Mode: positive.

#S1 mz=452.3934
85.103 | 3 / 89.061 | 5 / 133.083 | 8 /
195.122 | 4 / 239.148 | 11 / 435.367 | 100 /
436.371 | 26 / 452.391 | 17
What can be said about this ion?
Best ion formula, uncertain: C24H54NO6+. This ion alone may not settle the call. Confidence 0.80. Elutes at 435 s.
Fragment ions: 195.122 C8H19O5+; 239.148 C10H23O6+; 435.367 C24H51O6+ (NH3 lost); 452.391 precursor

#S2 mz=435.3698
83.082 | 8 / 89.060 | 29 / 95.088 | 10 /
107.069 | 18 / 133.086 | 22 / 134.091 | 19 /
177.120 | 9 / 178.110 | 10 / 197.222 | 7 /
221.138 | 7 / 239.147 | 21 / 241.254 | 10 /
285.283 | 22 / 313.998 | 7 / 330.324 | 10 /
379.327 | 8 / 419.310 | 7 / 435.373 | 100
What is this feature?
Fragments with one fitting formula: 107.069 C4H11O3+, 89.060 C4H9O2+. Commonly read as 89.060 (polyethylene glycol unit), though other structures fit. Elutes at 435 s.

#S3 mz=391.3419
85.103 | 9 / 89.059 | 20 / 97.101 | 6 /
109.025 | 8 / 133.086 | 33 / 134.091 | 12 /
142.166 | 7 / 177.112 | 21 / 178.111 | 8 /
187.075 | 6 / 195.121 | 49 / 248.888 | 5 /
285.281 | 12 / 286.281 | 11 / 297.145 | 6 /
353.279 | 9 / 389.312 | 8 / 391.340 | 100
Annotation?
Ion C22H47O5+, likely [M+H]+ of C22H46O5; structure open. Class: Organooxygen compounds. This scan alone may not settle the call. Confidence 0.89. Elutes at 436 s.
Ranked candidates for C22H46O5 [M+H]+: 2-[2-[2-(2-tetradecoxyethoxy)ethoxy]ethoxy]ethanol, CCCCCCCCCCCCCCOCCOCCOCCOCCO, p=47%; not listed, p=53%
Fragment ions: 97.101 C7H13+; 195.121 C8H19O5+ (C14H28 lost); 285.281 C18H37O2+ (C4H10O3 lost); 391.340 precursor

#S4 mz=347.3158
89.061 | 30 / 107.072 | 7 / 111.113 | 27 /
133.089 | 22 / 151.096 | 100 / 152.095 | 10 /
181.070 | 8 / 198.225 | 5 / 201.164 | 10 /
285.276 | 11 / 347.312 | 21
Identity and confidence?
Best ion formula, uncertain: C20H43O4+. This scan alone may not settle the call. Elutes at 438 s.

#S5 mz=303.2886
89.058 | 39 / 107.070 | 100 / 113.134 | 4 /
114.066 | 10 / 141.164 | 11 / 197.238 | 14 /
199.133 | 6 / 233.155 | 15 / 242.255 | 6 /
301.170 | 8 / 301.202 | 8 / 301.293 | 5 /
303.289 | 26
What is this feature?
Ion C18H39O3+, likely [M+H]+ of C18H38O3; structure open. This scan alone may not settle the call. Confidence 0.87. Elutes at 439 s.
Ranked candidates for C18H38O3 [M+H]+: 2-(2-tetradecoxyethoxy)ethanol, CCCCCCCCCCCCCCOCCOCCO, p=41%; not listed, p=59%
Fragment ions: 107.070 C4H11O3+ (C14H28 lost); 141.164 C10H21+ (C8H18O3 lost); 303.289 precursor

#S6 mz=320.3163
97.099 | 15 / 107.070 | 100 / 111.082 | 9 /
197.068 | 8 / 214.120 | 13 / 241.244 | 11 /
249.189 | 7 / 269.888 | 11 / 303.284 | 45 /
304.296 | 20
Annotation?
The ion is C18H42NO3+. This scan alone may not settle the call. Elutes at 440 s.

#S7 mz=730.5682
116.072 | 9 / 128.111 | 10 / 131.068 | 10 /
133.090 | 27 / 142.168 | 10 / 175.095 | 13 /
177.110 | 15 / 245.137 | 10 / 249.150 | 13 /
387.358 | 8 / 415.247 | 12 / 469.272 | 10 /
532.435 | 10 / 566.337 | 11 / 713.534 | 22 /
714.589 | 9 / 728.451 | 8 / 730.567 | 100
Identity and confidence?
Best ion formula, uncertain: C37H80NO12+. Elutes at 446 s.

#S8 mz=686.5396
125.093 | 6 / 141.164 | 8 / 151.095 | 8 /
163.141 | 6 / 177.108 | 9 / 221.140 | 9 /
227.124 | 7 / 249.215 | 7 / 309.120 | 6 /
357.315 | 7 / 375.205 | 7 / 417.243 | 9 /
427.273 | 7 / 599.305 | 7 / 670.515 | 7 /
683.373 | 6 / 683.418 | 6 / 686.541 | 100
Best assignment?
Best ion formula, uncertain: C35H76NO11+. This scan alone may not settle the call. Elutes at 447 s.

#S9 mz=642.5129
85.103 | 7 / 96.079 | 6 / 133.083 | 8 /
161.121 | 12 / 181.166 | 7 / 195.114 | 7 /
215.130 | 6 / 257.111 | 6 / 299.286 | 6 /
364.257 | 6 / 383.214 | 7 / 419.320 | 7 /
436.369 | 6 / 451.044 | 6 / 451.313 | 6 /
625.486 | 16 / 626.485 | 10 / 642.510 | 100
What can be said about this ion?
Best ion formula, uncertain: C33H72NO10+. This scan alone may not settle the call. Elutes at 448 s.

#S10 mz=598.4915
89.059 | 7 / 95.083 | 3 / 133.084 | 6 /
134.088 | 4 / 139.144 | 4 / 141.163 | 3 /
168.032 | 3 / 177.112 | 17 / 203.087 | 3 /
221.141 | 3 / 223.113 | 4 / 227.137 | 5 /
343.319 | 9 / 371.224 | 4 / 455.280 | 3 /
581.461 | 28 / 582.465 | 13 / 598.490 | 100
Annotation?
Best ion formula, uncertain: C31H68NO9+. This scan alone may not settle the call. Elutes at 449 s.

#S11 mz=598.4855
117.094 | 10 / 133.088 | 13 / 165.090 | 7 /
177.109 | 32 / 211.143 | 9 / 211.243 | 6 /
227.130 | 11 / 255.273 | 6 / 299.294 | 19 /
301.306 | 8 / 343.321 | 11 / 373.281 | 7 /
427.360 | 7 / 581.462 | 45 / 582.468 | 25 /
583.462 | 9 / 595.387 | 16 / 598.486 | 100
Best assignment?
Best ion formula, uncertain: C31H68NO9+. This scan alone may not settle the call. Elutes at 450 s.

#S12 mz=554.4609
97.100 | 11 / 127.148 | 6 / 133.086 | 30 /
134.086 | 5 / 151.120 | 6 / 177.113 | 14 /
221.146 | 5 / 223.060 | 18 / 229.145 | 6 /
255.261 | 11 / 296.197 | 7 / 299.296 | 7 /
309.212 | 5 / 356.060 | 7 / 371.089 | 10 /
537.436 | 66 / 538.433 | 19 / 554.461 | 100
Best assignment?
Best ion formula, uncertain: C29H64NO8+. This ion alone may not settle the call. Confidence 0.88. Elutes at 451 s.
Fragment ions: 97.100 C7H13+; 127.148 C9H19+; 229.145 C12H21O4+; 296.197 C17H28O4+•; 299.296 C19H39O2+; 537.436 C29H61O8+ (NH3 lost); 538.433 C28H60NO8+ (CH4 lost); 554.461 precursor

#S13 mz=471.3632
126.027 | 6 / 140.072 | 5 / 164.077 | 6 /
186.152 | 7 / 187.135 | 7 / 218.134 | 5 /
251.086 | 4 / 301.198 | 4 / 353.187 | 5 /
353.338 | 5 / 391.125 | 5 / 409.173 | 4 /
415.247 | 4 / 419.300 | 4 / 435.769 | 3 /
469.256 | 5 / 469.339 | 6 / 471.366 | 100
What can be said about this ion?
The ion is C25H52NaO6+. This ion alone may not settle the call. Elutes at 451 s.

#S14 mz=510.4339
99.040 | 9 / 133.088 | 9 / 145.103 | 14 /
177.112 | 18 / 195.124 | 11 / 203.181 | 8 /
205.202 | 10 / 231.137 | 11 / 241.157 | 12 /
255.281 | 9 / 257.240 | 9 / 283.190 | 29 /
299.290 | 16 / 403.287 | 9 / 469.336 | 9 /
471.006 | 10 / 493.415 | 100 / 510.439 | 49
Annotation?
The ion is C27H60NO7+. This scan alone may not settle the call. Elutes at 453 s.

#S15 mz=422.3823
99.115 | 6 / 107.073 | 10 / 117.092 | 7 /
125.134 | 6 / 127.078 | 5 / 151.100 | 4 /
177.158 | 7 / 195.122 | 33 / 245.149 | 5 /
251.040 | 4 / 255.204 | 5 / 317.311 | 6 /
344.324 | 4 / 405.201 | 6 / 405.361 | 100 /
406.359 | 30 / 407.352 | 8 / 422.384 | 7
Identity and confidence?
Best ion formula, uncertain: C23H52NO5+. This scan alone may not settle the call. Elutes at 454 s.

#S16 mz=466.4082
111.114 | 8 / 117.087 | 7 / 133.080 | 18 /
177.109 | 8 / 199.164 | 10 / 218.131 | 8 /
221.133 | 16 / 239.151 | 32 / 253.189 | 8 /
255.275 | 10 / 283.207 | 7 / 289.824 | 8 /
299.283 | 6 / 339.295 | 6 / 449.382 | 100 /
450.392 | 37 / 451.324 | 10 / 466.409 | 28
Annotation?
Mass differences fit NH3 to 449.382. Elutes at 454 s.

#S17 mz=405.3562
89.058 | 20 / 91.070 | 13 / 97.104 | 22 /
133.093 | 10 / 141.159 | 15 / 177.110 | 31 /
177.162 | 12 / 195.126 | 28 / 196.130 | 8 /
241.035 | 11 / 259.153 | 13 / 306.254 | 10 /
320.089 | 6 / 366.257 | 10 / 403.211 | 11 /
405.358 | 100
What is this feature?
Best ion formula, uncertain: C23H49O5+. This scan alone may not settle the call. Elutes at 454 s.

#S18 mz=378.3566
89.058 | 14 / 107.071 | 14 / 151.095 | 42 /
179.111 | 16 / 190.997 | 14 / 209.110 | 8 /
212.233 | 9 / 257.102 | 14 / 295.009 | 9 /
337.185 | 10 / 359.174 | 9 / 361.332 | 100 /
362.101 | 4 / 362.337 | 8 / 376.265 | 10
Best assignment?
Ion C21H48NO4+, likely [M+NH4]+ of C21H44O4; structure open. This scan alone may not settle the call. Confidence 0.89. Elutes at 457 s.
Ranked candidates for C21H44O4 [M+NH4]+: 2-[2-(2-pentadecoxyethoxy)ethoxy]ethanol, CCCCCCCCCCCCCCCOCCOCCOCCO, p=41%; CCC(C)CCCCCCCCCCCOCCOCCOCCO (in silico), p=3%; not listed, p=56%
Fragment ions: 107.071 C4H11O3+; 151.095 C6H15O4+; 361.332 C21H45O4+ (NH3 lost)

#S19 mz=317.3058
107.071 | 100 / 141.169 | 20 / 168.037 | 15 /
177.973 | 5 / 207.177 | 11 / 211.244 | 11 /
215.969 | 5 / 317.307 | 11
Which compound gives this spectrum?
Best ion formula, uncertain: C19H41O3+. This scan alone may not settle the call. Confidence 0.82. Elutes at 457 s.
Fragment ions: 107.071 C4H11O3+; 317.307 precursor

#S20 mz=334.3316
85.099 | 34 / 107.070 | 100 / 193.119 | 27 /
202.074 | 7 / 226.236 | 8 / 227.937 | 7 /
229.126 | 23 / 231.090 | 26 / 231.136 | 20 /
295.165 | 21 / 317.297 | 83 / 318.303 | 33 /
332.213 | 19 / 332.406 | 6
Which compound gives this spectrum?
The ion is C19H44NO3+. This scan alone may not settle the call. Much of the strong signal is not assigned to this ion. Elutes at 458 s.

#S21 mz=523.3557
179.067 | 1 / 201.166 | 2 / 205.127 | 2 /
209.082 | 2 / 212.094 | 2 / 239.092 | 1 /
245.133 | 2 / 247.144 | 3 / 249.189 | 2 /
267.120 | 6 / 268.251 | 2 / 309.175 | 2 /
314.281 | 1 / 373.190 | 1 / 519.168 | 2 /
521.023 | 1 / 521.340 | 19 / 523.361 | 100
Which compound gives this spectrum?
Best ion formula, uncertain: C28H52NaO7+. This scan alone may not settle the call. Elutes at 460 s.

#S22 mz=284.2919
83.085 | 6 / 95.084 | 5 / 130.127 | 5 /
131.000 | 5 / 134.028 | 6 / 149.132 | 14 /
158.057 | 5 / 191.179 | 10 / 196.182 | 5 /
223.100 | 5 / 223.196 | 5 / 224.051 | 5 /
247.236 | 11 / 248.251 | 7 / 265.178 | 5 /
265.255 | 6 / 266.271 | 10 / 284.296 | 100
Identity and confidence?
Fragments with one fitting formula: 83.085 C6H11+. Elutes at 460 s.

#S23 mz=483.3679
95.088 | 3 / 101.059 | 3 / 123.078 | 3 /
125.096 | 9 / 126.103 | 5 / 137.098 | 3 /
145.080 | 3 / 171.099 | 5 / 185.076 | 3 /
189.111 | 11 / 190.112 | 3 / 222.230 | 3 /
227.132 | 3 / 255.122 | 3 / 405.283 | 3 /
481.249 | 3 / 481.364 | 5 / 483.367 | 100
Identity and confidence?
Best ion formula, uncertain: C28H51O6+. Possibly formed in the source. Elutes at 461 s.

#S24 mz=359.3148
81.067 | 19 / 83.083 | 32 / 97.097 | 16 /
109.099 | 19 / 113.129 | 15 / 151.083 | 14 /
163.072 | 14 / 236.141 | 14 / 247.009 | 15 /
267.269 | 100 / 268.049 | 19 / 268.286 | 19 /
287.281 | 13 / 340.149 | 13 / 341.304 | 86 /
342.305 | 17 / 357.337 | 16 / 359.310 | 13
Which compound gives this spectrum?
Tentatively the lipid MG 18:0 (C21H42O4, [M+H]+). Much of the strong signal is not assigned to this ion. Elutes at 462 s.

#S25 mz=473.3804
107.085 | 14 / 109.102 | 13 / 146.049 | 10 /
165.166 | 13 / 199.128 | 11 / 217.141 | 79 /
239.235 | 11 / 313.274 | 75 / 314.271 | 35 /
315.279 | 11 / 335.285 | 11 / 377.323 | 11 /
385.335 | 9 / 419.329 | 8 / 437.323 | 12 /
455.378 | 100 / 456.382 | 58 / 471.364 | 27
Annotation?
Best ion formula, uncertain: C27H53O6+. This scan alone may not settle the call. Elutes at 464 s.

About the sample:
Sample origin: Homo sapiens
Acquired on: maXis
Preparation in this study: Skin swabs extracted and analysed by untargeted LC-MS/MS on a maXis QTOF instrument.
Material: skin swab
Clinical group: healthy
Project: Skin psoriasis molecular cartography study - full data - Subject 1-22
Tags: Skin, Psoriasis
